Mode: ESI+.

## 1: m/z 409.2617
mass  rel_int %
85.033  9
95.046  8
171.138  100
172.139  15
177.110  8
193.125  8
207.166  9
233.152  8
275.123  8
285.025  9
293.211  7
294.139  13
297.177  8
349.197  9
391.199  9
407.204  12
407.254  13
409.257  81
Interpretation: Low-mass fragments fit 171.138 C10H19O2+. No confident formula. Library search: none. RT = 5.0 min

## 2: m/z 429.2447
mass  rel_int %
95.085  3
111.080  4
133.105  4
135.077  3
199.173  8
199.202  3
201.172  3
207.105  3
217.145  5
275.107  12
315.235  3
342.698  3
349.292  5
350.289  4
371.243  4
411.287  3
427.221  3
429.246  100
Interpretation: Low-mass fragments fit 95.085 C7H11+. No confident formula. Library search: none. RT = 5.7 min

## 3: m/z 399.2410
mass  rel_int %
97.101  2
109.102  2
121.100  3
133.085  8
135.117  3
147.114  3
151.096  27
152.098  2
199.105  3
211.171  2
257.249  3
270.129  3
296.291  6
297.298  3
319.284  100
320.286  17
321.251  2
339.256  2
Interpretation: [M+H]+ of C18H38O7S; a weak lead is 2-[2-(2-dodecoxyethoxy)ethoxy]ethyl hydrogen sulfate, CCCCCCCCCCCCOCCOCCOCCOS(=O)(=O)O or something close to it. Class: Organic sulfuric acids and derivatives. (p = 0.53). RT = 6.0 min.
Peak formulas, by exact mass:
319.284 C18H39O4+ loss of SO3
151.096 C6H15O4+
133.085 C6H13O3+
Chance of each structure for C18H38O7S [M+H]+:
2-[2-(2-dodecoxyethoxy)ethoxy]ethyl hydrogen sulfate, CCCCCCCCCCCCOCCOCCOCCOS(=O)(=O)O: 53%
other: 47%

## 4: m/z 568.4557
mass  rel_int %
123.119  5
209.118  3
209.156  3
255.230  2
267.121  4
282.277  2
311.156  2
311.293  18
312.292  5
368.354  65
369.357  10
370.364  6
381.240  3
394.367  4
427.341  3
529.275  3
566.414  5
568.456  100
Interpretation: C33H62NO6+; most likely C33H61NO6 as [M+H]+. No structure assigned. (p = 0.78). RT = 7.5 min.
Peak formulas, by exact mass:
568.456 C33H62NO6+ (precursor)
427.341 C25H47O5+
394.367 C25H48NO2+
370.364 C23H48NO2+
368.354 C23H46NO2+
311.293 C20H39O2+
267.121 C14H19O5+
209.118 C12H17O3+
Chance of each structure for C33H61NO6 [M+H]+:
CCCCCCCCCCCCCCCCCC(=O)OCCN1C(C)(C)CC(OC(=O)CCC(=O)O)CC1(C)C (in silico): 21%
other: 79%

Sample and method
Sample origin: Homo sapiens
Mass spectrometer: maXis
Preparation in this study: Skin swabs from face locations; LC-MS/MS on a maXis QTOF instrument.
Time: day 1, 4 hours after first use
Material: facial skin swab
Treatment: Colgate facial cleanser
Study: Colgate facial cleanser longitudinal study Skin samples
